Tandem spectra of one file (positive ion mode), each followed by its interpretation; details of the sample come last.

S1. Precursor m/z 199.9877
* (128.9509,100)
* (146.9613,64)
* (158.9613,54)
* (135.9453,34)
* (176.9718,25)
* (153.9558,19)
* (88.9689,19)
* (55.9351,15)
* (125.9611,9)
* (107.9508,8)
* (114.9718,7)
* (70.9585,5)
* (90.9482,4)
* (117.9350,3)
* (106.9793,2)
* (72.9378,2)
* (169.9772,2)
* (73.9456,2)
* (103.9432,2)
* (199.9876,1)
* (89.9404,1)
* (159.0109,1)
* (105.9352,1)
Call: Likely inorganic or metal-containing ion. Estimated probability 0.80. Observed at 985 s.

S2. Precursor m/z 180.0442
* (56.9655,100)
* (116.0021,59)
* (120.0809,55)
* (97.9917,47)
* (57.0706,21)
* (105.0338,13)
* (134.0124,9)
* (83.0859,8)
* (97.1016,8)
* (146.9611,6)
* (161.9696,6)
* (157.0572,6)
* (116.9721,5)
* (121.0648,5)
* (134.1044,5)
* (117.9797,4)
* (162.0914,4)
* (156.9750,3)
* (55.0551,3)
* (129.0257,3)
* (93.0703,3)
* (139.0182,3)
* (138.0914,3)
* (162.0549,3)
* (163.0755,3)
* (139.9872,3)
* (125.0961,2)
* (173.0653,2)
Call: Likely calcium adduct ion: CaC6H10N3O+. Estimated probability 0.53. Observed at 987 s.

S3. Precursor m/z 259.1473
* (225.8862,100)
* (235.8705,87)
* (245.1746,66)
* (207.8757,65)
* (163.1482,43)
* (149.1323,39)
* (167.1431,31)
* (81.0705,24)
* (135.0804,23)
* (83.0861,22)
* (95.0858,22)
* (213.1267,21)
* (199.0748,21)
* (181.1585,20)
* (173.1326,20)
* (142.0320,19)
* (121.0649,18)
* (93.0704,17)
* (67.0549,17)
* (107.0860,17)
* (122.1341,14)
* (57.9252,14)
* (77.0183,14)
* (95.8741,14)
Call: Small ions: 167.1431 C11H19O+, 163.1482 C12H19+, 149.1323 C11H17+, 107.0860 C8H11+, 95.0858 C7H11+, 93.0704 C7H9+, 83.0861 C6H11+, 81.0705 C6H9+, 67.0549 C5H7+. Observed at 987 s.

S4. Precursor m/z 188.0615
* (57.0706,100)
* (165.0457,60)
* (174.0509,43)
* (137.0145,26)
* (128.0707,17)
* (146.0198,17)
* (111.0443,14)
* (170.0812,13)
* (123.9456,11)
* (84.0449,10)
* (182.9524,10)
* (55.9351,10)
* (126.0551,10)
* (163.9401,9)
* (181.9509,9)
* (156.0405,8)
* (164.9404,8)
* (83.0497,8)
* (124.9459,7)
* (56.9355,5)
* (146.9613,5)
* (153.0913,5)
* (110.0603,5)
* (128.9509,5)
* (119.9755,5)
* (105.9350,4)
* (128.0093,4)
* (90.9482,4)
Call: Small ions: 128.0707 C6H10NO2+, 126.0551 C6H8NO2+, 111.0443 C6H7O2+. Observed at 988 s.

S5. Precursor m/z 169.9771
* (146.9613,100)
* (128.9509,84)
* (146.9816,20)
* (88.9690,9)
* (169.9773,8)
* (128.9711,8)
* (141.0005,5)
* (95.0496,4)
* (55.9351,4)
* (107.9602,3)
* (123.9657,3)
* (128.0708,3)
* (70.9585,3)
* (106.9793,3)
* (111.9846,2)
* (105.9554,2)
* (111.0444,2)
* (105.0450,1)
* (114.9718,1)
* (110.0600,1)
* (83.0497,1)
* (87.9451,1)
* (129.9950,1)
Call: Likely inorganic or metal-containing ion. Estimated probability 0.80. Observed at 989 s.

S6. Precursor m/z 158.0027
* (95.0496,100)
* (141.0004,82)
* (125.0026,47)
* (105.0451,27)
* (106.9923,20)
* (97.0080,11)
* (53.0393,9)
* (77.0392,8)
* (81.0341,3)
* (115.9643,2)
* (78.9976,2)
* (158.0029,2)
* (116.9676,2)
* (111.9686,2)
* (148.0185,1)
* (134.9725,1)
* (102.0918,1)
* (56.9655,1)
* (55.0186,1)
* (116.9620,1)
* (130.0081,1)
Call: Small ions: 77.0392 C6H5+. Observed at 989 s.

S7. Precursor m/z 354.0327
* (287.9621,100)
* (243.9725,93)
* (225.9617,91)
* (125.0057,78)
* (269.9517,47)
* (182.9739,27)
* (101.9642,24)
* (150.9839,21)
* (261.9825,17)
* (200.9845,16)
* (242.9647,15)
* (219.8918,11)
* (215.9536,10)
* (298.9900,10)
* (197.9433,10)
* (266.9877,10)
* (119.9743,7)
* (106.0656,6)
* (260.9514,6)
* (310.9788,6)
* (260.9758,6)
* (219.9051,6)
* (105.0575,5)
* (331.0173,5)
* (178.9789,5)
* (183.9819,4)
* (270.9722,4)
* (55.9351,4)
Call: Likely inorganic or metal-containing ion. Estimated probability 0.80. Observed at 990 s.

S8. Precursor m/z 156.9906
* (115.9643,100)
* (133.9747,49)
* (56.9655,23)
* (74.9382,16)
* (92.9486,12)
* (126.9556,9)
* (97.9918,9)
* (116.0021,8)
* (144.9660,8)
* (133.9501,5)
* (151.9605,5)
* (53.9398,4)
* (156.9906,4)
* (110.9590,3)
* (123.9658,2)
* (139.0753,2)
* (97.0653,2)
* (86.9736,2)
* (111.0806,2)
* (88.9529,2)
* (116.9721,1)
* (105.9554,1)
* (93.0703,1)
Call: Likely inorganic or metal-containing ion. Estimated probability 0.80. Observed at 990 s.

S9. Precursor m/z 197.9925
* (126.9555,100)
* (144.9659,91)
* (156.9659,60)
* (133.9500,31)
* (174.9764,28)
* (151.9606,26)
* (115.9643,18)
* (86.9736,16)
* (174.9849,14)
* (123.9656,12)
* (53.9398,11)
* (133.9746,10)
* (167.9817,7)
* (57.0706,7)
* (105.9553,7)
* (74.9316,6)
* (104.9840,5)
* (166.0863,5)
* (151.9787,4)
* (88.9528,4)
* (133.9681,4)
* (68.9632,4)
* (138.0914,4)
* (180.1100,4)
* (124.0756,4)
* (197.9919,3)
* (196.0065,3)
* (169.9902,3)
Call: Likely inorganic or metal-containing ion. Estimated probability 0.80. Observed at 992 s.

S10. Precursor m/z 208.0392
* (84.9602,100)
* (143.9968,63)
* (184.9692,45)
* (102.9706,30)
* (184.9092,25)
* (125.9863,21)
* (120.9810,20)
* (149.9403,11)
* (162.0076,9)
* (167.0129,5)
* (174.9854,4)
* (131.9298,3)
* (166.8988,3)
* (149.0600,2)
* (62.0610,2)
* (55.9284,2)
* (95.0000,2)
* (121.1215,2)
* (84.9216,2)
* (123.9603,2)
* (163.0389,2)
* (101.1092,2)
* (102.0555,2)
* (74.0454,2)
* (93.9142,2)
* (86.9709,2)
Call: Likely calcium adduct ion: CaC7H10N3O2+. Estimated probability 0.66. Observed at 993 s.

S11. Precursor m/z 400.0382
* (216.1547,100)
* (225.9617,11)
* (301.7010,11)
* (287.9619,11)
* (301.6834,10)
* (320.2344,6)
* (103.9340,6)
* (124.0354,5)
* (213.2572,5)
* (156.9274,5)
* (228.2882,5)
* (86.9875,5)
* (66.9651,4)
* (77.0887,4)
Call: Likely inorganic or metal-containing ion. A better scan would help confirm this. Estimated probability 0.78. Observed at 994 s.

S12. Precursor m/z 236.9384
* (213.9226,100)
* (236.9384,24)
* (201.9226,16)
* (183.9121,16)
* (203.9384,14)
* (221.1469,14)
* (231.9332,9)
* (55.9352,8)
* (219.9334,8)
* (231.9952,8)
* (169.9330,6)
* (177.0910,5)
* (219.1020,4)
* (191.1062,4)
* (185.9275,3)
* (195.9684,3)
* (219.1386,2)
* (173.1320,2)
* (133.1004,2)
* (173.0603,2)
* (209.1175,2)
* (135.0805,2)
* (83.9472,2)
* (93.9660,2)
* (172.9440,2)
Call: Likely inorganic or metal-containing ion. Estimated probability 0.80. Observed at 998 s.

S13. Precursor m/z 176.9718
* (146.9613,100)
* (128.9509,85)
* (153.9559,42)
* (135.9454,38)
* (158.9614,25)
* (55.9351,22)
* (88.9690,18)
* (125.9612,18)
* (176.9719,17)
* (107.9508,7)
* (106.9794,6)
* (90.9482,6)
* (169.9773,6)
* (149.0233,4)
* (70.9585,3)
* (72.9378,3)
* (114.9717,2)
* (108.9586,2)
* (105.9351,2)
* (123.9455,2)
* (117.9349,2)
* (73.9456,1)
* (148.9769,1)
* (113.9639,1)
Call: Likely inorganic or metal-containing ion. Estimated probability 0.80. Observed at 1001 s.

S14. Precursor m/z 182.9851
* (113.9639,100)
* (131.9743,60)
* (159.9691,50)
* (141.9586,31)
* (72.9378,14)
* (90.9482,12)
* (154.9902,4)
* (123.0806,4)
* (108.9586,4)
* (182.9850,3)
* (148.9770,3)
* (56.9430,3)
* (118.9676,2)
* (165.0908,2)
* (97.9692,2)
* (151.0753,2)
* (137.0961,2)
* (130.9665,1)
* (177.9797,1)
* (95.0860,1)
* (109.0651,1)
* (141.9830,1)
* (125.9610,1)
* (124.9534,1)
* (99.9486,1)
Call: Likely inorganic or metal-containing ion. Estimated probability 0.80. Observed at 1003 s.

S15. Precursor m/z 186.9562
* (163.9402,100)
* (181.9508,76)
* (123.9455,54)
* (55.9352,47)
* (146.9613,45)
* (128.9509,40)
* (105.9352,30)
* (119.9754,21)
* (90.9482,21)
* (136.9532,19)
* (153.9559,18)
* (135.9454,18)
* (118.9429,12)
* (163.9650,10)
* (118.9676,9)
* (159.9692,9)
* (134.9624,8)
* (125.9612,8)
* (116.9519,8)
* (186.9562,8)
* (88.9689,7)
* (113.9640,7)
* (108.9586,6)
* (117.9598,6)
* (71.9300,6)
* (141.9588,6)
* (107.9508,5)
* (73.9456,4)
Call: Likely inorganic or metal-containing ion. Estimated probability 0.80. Observed at 1006 s.

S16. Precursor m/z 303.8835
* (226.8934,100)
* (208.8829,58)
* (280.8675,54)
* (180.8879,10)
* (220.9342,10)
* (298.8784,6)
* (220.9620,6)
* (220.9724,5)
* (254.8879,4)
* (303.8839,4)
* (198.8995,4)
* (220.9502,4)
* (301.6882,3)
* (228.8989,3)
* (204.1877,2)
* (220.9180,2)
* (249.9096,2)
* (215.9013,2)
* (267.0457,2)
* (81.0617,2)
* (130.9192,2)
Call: Likely inorganic or metal-containing ion. Estimated probability 0.80. Observed at 1009 s.

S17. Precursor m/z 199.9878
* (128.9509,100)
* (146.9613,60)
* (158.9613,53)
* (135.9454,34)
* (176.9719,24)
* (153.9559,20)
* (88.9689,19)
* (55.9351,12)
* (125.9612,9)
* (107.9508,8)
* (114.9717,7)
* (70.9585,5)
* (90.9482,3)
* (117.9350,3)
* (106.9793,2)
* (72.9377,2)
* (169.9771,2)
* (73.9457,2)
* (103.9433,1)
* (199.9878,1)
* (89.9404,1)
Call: Likely inorganic or metal-containing ion. Estimated probability 0.80. Observed at 1010 s.

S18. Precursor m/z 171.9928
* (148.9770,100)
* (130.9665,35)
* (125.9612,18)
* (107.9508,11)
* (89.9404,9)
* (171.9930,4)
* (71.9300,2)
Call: Likely inorganic or metal-containing ion. Estimated probability 0.80. Observed at 1010 s.

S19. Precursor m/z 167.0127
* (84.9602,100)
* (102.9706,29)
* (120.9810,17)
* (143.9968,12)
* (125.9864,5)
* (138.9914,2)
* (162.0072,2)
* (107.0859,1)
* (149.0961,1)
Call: Likely inorganic or metal-containing ion. Estimated probability 0.80. Observed at 1013 s.

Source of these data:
Source given for the study: Synechococcus and Environmental
Instrument: Q-Exactive HF
Preparation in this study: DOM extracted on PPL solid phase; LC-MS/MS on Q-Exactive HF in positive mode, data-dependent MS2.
Method: Q-Exactive HF, positive mode, MS2
Data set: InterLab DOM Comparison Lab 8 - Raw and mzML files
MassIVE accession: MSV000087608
